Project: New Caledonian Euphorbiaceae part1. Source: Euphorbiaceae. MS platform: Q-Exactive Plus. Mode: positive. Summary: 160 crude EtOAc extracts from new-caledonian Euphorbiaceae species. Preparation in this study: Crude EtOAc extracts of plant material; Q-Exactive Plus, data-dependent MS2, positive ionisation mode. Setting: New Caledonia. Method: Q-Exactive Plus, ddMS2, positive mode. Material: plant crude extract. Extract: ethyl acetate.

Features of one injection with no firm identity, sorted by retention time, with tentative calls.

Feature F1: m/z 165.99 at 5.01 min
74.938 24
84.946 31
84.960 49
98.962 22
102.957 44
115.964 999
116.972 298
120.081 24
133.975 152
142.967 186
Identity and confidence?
Reads as inorganic or metal-containing ion.

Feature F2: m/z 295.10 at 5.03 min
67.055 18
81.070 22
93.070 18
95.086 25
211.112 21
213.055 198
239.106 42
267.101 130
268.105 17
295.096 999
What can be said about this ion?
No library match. No formula scored well. Small ions: 95.086 C7H11+, 93.070 C7H9+, 81.070 C6H9+, 67.055 C5H7+.

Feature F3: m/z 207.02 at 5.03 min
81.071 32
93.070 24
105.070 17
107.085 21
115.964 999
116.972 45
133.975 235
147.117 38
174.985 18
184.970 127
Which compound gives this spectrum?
Reads as inorganic or metal-containing ion.

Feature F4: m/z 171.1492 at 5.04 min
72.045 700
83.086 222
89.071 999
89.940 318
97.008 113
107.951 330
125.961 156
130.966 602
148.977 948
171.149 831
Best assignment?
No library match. No formula scored well. Small ions: 89.071 C3H9N2O+, 83.086 C6H11+, 72.045 C3H6NO+.

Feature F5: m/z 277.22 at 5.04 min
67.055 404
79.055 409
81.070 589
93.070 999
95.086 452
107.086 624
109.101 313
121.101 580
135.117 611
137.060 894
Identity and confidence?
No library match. No formula scored well. Small ions: 67.055 C5H7+.

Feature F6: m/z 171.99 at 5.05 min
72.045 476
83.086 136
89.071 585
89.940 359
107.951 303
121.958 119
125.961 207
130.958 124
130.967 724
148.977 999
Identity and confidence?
Reads as inorganic or metal-containing ion.

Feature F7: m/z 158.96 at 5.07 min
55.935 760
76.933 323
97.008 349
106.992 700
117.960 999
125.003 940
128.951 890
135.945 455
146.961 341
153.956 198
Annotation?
Likely calcium adduct ion: CaC4H2NO2Na+.

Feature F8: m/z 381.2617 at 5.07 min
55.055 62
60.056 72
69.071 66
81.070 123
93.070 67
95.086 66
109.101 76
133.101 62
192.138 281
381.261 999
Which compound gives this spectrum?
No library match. No formula scored well. Small ions: 109.101 C8H13+, 95.086 C7H11+, 93.070 C7H9+, 81.070 C6H9+, 55.055 C4H7+.
